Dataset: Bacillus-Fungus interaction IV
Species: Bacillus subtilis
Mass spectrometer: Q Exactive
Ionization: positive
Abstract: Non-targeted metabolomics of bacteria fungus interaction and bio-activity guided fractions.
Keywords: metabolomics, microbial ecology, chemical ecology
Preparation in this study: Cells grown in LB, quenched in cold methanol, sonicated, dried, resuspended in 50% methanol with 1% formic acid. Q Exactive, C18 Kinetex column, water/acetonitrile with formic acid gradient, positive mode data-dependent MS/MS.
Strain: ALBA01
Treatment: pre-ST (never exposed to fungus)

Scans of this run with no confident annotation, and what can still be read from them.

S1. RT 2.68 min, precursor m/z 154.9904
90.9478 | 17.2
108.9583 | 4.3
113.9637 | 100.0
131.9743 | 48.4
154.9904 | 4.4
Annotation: Likely inorganic or metal-containing ion.

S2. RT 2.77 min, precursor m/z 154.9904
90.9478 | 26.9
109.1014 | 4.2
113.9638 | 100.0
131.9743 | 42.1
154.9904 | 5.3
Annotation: Likely inorganic or metal-containing ion.

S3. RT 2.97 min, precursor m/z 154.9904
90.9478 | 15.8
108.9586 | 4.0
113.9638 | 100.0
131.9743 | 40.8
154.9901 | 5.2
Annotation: Likely inorganic or metal-containing ion.

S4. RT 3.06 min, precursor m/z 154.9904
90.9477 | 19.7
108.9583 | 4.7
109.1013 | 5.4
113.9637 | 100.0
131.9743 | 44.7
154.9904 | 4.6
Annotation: Probably not a sample metabolite as such: iron adduct ion, FeC4H7N2O+.

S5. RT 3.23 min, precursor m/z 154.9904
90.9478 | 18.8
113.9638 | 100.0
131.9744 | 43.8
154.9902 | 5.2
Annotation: Likely inorganic or metal-containing ion.

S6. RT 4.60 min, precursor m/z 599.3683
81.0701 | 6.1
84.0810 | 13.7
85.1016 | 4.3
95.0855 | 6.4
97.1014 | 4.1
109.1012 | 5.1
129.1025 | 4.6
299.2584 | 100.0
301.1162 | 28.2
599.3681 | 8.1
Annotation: By mass alone: 109.1012 C8H13+, 95.0855 C7H11+, 84.0810 C5H10N+, 81.0701 C6H9+. No formula scored well. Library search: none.

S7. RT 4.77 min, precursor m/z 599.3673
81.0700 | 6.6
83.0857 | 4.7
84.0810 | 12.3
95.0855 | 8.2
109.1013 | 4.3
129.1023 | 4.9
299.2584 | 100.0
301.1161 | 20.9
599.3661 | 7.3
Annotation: By mass alone: 95.0855 C7H11+, 84.0810 C5H10N+, 81.0700 C6H9+. No formula scored well. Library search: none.

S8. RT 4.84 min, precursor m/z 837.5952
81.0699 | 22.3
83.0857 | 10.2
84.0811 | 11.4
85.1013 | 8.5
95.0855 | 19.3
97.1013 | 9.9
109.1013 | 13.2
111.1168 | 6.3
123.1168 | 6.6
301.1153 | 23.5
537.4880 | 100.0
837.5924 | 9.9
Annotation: Likely formula C43H85N2O11P ([M+H]+, ion C43H86N2O11P+). Class: Glycerophospholipids.
Possible structures for C43H85N2O11P [M+H]+ (probability): CCCCCCCCCCCCCCCC(=O)OC(COC(=O)CCCCCCCCCCCCCC)COP(=O)(O)OCC(O)COC(=O)C(N)CCCCN: 0.17; CCCCCCCCCCCCCCCC(=O)OCC(COP(=O)(O)OCC(O)COC(=O)C(N)CCCCN)OC(=O)CCCCCCCCCCCCCC (in silico): 0.06; none of these: 0.77
Assigned peaks: 81.0699: C6H9+; 83.0857: C6H11+; 84.0811: C5H10N+; 85.1013: C6H13+; 95.0855: C7H11+; 97.1013: C7H13+; 109.1013: C8H13+; 111.1168: C8H15+; 123.1168: C9H15+; 537.4880: C34H65O4+; 837.5924: C43H86N2O11P+ (precursor)

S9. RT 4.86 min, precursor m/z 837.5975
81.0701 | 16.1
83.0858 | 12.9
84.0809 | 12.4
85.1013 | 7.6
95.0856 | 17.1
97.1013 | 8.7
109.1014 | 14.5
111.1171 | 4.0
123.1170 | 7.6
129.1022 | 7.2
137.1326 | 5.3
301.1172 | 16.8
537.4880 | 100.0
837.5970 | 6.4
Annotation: Likely formula C43H85N2O11P ([M+H]+, ion C43H86N2O11P+). Class: Glycerophospholipids.
Possible structures for C43H85N2O11P [M+H]+ (probability): CCCCCCCCCCCCCCCC(=O)OC(COC(=O)CCCCCCCCCCCCCC)COP(=O)(O)OCC(O)COC(=O)C(N)CCCCN: 0.17; CCCCCCCCCCCCCCCC(=O)OCC(COP(=O)(O)OCC(O)COC(=O)C(N)CCCCN)OC(=O)CCCCCCCCCCCCCC (in silico): 0.06; none of these: 0.77
Assigned peaks: 81.0701: C6H9+; 83.0858: C6H11+; 84.0809: C5H10N+; 85.1013: C6H13+; 95.0856: C7H11+; 97.1013: C7H13+; 109.1014: C8H13+; 111.1171: C8H15+; 123.1170: C9H15+; 129.1022: C6H13N2O+; 137.1326: C10H17+; 537.4880: C34H65O4+; 837.5970: C43H86N2O11P+ (precursor)

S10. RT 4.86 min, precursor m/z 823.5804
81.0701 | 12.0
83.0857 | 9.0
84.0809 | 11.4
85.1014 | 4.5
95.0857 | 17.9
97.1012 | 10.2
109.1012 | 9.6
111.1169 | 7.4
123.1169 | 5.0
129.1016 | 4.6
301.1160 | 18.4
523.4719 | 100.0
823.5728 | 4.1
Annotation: [M+H]+ of C42H83N2O11P; a weak lead is CCCCCCCCCCCCCCC(=O)OCC(COP(=O)(O)OCC(O)COC(=O)C(N)CCCCN)OC(=O)CCCCCCCCCCCCCC or something close to it. Class: Glycerophospholipids.
Possible structures for C42H83N2O11P [M+H]+ (probability): CCCCCCCCCCCCCCC(=O)OCC(COP(=O)(O)OCC(O)COC(=O)C(N)CCCCN)OC(=O)CCCCCCCCCCCCCC: 0.32; CC(C)CCCCCCCCCCCC(=O)OCC(COP(=O)(O)OCC(O)COC(=O)C(N)CCCCN)OC(=O)CCCCCCCCCCCC(C)C (in silico): 0.06; none of these: 0.62
Assigned peaks: 81.0701: C6H9+; 83.0857: C6H11+; 84.0809: C5H10N+; 85.1014: C6H13+; 95.0857: C7H11+; 97.1012: C7H13+; 109.1012: C8H13+; 111.1169: C8H15+; 123.1169: C9H15+; 129.1016: C6H13N2O+; 301.1160: C9H22N2O7P+; 523.4719: C33H63O4+; 823.5728: C42H84N2O11P+ (precursor)

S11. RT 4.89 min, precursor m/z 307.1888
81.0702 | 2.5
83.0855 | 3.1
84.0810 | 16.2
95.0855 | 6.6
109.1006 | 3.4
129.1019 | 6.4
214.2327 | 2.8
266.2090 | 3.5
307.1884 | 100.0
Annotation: By mass alone: 109.1006 C8H13+, 95.0855 C7H11+, 84.0810 C5H10N+, 83.0855 C6H11+, 81.0702 C6H9+. Often a marker: 84.0810 (lysine or pipecolate immonium); isomers are possible. No formula scored well. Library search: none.

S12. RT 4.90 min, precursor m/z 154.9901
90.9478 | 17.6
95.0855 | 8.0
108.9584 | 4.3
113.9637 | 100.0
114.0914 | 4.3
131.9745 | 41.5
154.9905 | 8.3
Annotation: Probably not a sample metabolite as such: iron adduct ion, FeC4H7N2O+.

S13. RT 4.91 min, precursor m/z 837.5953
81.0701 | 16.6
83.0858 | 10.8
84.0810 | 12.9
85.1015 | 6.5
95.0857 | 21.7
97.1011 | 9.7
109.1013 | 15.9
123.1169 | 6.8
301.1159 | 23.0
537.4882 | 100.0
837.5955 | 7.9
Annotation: Likely formula C43H85N2O11P ([M+H]+, ion C43H86N2O11P+). Class: Glycerophospholipids.
Possible structures for C43H85N2O11P [M+H]+ (probability): CCCCCCCCCCCCCCCC(=O)OC(COC(=O)CCCCCCCCCCCCCC)COP(=O)(O)OCC(O)COC(=O)C(N)CCCCN: 0.17; CCCCCCCCCCCCCCCC(=O)OCC(COP(=O)(O)OCC(O)COC(=O)C(N)CCCCN)OC(=O)CCCCCCCCCCCCCC (in silico): 0.06; none of these: 0.77
Assigned peaks: 81.0701: C6H9+; 83.0858: C6H11+; 84.0810: C5H10N+; 85.1015: C6H13+; 95.0857: C7H11+; 97.1011: C7H13+; 109.1013: C8H13+; 123.1169: C9H15+; 301.1159: C9H22N2O7P+; 537.4882: C34H65O4+; 837.5955: C43H86N2O11P+ (precursor)

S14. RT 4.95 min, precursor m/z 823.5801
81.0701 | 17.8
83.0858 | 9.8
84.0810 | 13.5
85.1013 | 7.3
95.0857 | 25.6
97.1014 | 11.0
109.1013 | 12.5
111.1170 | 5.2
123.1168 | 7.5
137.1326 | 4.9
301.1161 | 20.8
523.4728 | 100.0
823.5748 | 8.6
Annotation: [M+H]+ of C42H83N2O11P; a weak lead is CCCCCCCCCCCCCCC(=O)OCC(COP(=O)(O)OCC(O)COC(=O)C(N)CCCCN)OC(=O)CCCCCCCCCCCCCC or something close to it. Class: Glycerophospholipids.
Possible structures for C42H83N2O11P [M+H]+ (probability): CCCCCCCCCCCCCCC(=O)OCC(COP(=O)(O)OCC(O)COC(=O)C(N)CCCCN)OC(=O)CCCCCCCCCCCCCC: 0.32; CC(C)CCCCCCCCCCCC(=O)OCC(COP(=O)(O)OCC(O)COC(=O)C(N)CCCCN)OC(=O)CCCCCCCCCCCC(C)C (in silico): 0.06; none of these: 0.62
Assigned peaks: 81.0701: C6H9+; 83.0858: C6H11+; 84.0810: C5H10N+; 85.1013: C6H13+; 95.0857: C7H11+; 97.1014: C7H13+; 109.1013: C8H13+; 111.1170: C8H15+; 123.1168: C9H15+; 137.1326: C10H17+; 301.1161: C9H22N2O7P+; 523.4728: C33H63O4+; 823.5748: C42H84N2O11P+ (precursor)

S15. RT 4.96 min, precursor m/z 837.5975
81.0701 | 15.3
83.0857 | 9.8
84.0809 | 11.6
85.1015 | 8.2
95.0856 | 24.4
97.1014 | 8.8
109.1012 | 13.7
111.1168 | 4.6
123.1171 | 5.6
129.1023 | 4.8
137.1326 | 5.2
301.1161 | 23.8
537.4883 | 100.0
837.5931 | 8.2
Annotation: Likely formula C43H85N2O11P ([M+H]+, ion C43H86N2O11P+). Class: Glycerophospholipids.
Possible structures for C43H85N2O11P [M+H]+ (probability): CCCCCCCCCCCCCCCC(=O)OC(COC(=O)CCCCCCCCCCCCCC)COP(=O)(O)OCC(O)COC(=O)C(N)CCCCN: 0.17; CCCCCCCCCCCCCCCC(=O)OCC(COP(=O)(O)OCC(O)COC(=O)C(N)CCCCN)OC(=O)CCCCCCCCCCCCCC (in silico): 0.06; none of these: 0.77
Assigned peaks: 81.0701: C6H9+; 83.0857: C6H11+; 84.0809: C5H10N+; 85.1015: C6H13+; 95.0856: C7H11+; 97.1014: C7H13+; 109.1012: C8H13+; 111.1168: C8H15+; 123.1171: C9H15+; 129.1023: C6H13N2O+; 137.1326: C10H17+; 301.1161: C9H22N2O7P+; 537.4883: C34H65O4+; 837.5931: C43H86N2O11P+ (precursor)

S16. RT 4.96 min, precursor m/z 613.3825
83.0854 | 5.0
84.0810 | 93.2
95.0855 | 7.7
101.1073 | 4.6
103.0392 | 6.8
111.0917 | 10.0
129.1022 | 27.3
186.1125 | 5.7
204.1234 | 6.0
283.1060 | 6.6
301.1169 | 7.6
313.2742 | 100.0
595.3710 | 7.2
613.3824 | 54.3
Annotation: Formula candidates: C33H54N2NaO7+ 0.59; C30H53N4O9+ 0.09. The first would be C33H54N2O7 as [M+Na]+. If C33H54N2NaO7+: peaks explained: 595.3710 C33H52N2NaO6+, 313.2742 C19H37O3+, 301.1169 C14H18N2NaO4+, 283.1060 C14H16N2NaO3+, 204.1234 C9H18NO4+, 186.1125 C9H16NO3+, 129.1022 C6H13N2O+, 111.0917 C6H11N2+, 103.0392 C4H7O3+, 101.1073 C5H13N2+, 95.0855 C7H11+, 84.0810 C5H10N+, 83.0854 C6H11+. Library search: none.

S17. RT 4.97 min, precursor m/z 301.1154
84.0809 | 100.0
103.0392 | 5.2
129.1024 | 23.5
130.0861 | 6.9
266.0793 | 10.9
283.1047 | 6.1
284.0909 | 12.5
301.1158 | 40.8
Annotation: Likely formula C9H21N2O7P ([M+H]+, ion C9H22N2O7P+).
Possible structures for C9H21N2O7P [M+H]+ (probability): NCCCCC(N)C(=O)OCC(O)COP(=O)(O)O (in silico): 0.18; none of these: 0.82
Assigned peaks: 84.0809: C5H10N+; 103.0392: C4H7O3+; 129.1024: C6H13N2O+; 130.0861: C6H12NO2+; 266.0793: C9H17NO6P+ (loss of H2O + NH3); 283.1047: C9H20N2O6P+ (loss of H2O); 301.1158: C9H22N2O7P+ (precursor)

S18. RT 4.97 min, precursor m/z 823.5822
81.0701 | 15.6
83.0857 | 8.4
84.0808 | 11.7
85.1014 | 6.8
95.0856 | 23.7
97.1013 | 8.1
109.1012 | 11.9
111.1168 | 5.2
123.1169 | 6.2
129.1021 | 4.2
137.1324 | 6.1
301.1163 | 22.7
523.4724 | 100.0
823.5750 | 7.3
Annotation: [M+H]+ of C42H83N2O11P; a weak lead is CCCCCCCCCCCCCCC(=O)OCC(COP(=O)(O)OCC(O)COC(=O)C(N)CCCCN)OC(=O)CCCCCCCCCCCCCC or something close to it. Class: Glycerophospholipids.
Possible structures for C42H83N2O11P [M+H]+ (probability): CCCCCCCCCCCCCCC(=O)OCC(COP(=O)(O)OCC(O)COC(=O)C(N)CCCCN)OC(=O)CCCCCCCCCCCCCC: 0.32; CC(C)CCCCCCCCCCCC(=O)OCC(COP(=O)(O)OCC(O)COC(=O)C(N)CCCCN)OC(=O)CCCCCCCCCCCC(C)C (in silico): 0.06; none of these: 0.62
Assigned peaks: 81.0701: C6H9+; 83.0857: C6H11+; 84.0808: C5H10N+; 85.1014: C6H13+; 95.0856: C7H11+; 97.1013: C7H13+; 109.1012: C8H13+; 111.1168: C8H15+; 123.1169: C9H15+; 129.1021: C6H13N2O+; 137.1324: C10H17+; 301.1163: C9H22N2O7P+; 523.4724: C33H63O4+; 823.5750: C42H84N2O11P+ (precursor)

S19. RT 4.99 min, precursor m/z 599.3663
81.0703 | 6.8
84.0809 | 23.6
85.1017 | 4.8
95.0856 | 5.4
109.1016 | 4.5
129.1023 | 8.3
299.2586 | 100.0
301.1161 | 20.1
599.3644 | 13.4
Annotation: By mass alone: 129.1023 C6H13N2O+, 95.0856 C7H11+, 84.0809 C5H10N+, 81.0703 C6H9+. Often a marker: 84.0809 (lysine or pipecolate immonium); isomers are possible. No formula scored well. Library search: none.

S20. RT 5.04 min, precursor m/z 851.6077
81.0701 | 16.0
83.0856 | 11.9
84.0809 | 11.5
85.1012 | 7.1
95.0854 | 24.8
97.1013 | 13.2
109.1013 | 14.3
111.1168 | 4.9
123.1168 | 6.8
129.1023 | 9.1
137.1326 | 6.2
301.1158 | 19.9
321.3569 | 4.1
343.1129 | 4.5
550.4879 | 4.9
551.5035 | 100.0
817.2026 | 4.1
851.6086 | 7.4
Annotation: [M+H]+ of C44H87N2O11P; a weak lead is CCCCCCCCCCCCCCCCC(=O)OCC(COP(=O)(O)OCC(O)COC(=O)C(N)CCCCN)OC(=O)CCCCCCCCCCCCCC or something close to it. Class: Glycerophospholipids.
Possible structures for C44H87N2O11P [M+H]+ (probability): CCC(C)CCCCCCCCCCCCC(=O)OCC(COP(=O)(O)OCC(O)COC(=O)C(N)CCCCN)OC(=O)CCCCCCCCCCC(C)CC: 0.29; CCCCCCCCCCCCCCCC(=O)OCC(COP(=O)(O)OCC(O)COC(=O)C(N)CCCCN)OC(=O)CCCCCCCCCCCCCCC: 0.17; CCCCCCCCCCCCCCCCC(=O)OCC(COP(=O)(O)OCC(O)COC(=O)C(N)CCCCN)OC(=O)CCCCCCCCCCCCCC: 0.13; none of these: 0.41
Assigned peaks: 81.0701: C6H9+; 83.0856: C6H11+; 84.0809: C5H10N+; 85.1012: C6H13+; 95.0854: C7H11+; 97.1013: C7H13+; 109.1013: C8H13+; 111.1168: C8H15+; 123.1168: C9H15+; 129.1023: C6H13N2O+; 137.1326: C10H17+; 301.1158: C9H22N2O7P+; 551.5035: C35H67O4+; 851.6086: C44H88N2O11P+ (precursor)

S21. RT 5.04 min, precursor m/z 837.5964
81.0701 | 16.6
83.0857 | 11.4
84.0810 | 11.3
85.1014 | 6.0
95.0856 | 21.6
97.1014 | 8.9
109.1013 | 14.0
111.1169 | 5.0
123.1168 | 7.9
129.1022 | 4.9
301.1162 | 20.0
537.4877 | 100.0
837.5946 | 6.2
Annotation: Likely formula C43H85N2O11P ([M+H]+, ion C43H86N2O11P+). Class: Glycerophospholipids.
Possible structures for C43H85N2O11P [M+H]+ (probability): CCCCCCCCCCCCCCCC(=O)OC(COC(=O)CCCCCCCCCCCCCC)COP(=O)(O)OCC(O)COC(=O)C(N)CCCCN: 0.17; CCCCCCCCCCCCCCCC(=O)OCC(COP(=O)(O)OCC(O)COC(=O)C(N)CCCCN)OC(=O)CCCCCCCCCCCCCC (in silico): 0.06; none of these: 0.77
Assigned peaks: 81.0701: C6H9+; 83.0857: C6H11+; 84.0810: C5H10N+; 85.1014: C6H13+; 95.0856: C7H11+; 97.1014: C7H13+; 109.1013: C8H13+; 111.1169: C8H15+; 123.1168: C9H15+; 129.1022: C6H13N2O+; 301.1162: C9H22N2O7P+; 537.4877: C34H65O4+; 837.5946: C43H86N2O11P+ (precursor)

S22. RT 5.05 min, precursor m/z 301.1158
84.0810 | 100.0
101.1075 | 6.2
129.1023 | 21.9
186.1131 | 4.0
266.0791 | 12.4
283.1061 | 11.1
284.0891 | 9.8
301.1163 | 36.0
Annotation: Likely formula C9H21N2O7P ([M+H]+, ion C9H22N2O7P+).
Possible structures for C9H21N2O7P [M+H]+ (probability): NCCCCC(N)C(=O)OCC(O)COP(=O)(O)O (in silico): 0.18; none of these: 0.82
Assigned peaks: 84.0810: C5H10N+; 101.1075: C5H13N2+; 129.1023: C6H13N2O+; 266.0791: C9H17NO6P+ (loss of H2O + NH3); 283.1061: C9H20N2O6P+ (loss of H2O); 284.0891: C9H19NO7P+ (loss of NH3); 301.1163: C9H22N2O7P+ (precursor)
